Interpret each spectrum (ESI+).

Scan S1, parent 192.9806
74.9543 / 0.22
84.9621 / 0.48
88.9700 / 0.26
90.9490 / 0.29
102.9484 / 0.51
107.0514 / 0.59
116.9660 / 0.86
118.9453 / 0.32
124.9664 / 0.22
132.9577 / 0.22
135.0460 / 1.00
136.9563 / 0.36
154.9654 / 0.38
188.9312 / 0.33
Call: Likely inorganic or metal-containing ion. A better scan would help confirm this. Estimated probability 0.78. tR 2.3 min.

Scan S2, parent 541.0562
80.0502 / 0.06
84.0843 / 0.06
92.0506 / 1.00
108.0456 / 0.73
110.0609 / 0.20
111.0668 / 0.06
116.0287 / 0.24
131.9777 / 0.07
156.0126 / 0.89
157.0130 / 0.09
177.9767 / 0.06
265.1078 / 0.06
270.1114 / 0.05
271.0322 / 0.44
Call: Not annotated. tR 2.6 min.

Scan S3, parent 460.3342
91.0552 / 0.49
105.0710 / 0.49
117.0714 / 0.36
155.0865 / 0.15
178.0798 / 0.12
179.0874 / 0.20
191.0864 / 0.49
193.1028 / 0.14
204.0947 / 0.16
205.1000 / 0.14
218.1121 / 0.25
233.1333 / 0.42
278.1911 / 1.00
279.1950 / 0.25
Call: Unknown. tR 2.8 min.

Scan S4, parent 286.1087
80.0525 / 0.12
90.9512 / 0.11
92.0528 / 0.11
95.0495 / 0.13 C6H7O+ (loss of C10H9NO3)
124.1272 / 0.11
133.9678 / 0.09
154.9894 / 0.09
184.1132 / 0.93 C13H14N+ (loss of C3H2O4)
212.1115 / 0.30
249.0427 / 0.10
268.0974 / 1.00 C16H14NO3+ (loss of H2O)
269.1034 / 0.18
274.1166 / 0.08
286.1111 / 0.08
Call: C16H16NO4+; most likely C16H15NO4 as [M+H]+. No structure assigned. Estimated probability 0.87. tR 3.1 min.
Possible structures for C16H15NO4 [M+H]+ (probability): Coumarin 343, O=C(O)c1cc2cc3c4c(c2oc1=O)CCCN4CCC3: 0.49 | other: 0.51

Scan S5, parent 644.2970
184.1150 / 0.03
212.1085 / 0.09 C14H14NO+
213.1115 / 0.02
268.0981 / 1.00 C16H14NO3+ (piece *C(=O)c1cc2cc3c4c(c2oc1=O)CCCN4CCC3)
269.1023 / 0.18
286.1083 / 0.11 C16H16NO4+ (piece *OC(=O)c1cc2cc3c4c(c2oc1=O)CCCN4CCC3)
308.0911 / 0.05
314.1408 / 0.08 C18H20NO4+
316.0849 / 0.02
334.0995 / 0.07 C22H12N3O+
336.1213 / 1.00
337.1210 / 0.04
342.1182 / 0.06 C15H20NO8+
489.6811 / 0.03
Call: [2M+NH4]+ of C18H19NO4, probably Coumarin 314, CCOC(=O)c1cc2cc3c4c(c2oc1=O)CCCN4CCC3. This ion alone may not settle the call. Estimated probability 0.76. tR 3.3 min.

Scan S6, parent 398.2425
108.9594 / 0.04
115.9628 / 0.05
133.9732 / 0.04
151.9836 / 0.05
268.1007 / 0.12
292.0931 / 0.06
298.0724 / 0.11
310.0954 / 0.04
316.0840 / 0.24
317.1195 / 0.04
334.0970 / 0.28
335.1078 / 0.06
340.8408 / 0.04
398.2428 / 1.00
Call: The ion is C21H33N3NaO3+. This ion alone may not settle the call. tR 3.3 min.

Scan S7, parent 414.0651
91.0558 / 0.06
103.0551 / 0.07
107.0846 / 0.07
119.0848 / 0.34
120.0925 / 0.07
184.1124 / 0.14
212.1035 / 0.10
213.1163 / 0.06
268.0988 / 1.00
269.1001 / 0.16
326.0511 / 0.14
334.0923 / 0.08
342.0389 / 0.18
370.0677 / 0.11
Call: Not annotated. tR 3.4 min.

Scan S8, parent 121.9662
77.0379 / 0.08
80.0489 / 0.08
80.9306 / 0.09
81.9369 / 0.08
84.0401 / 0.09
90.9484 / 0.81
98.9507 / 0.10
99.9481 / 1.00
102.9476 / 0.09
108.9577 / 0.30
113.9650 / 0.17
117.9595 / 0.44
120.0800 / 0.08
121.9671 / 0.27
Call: Likely inorganic or metal-containing ion. Estimated probability 0.80. tR 3.6 min.

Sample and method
Mass spectrometer: maXis
Run type: blank
Data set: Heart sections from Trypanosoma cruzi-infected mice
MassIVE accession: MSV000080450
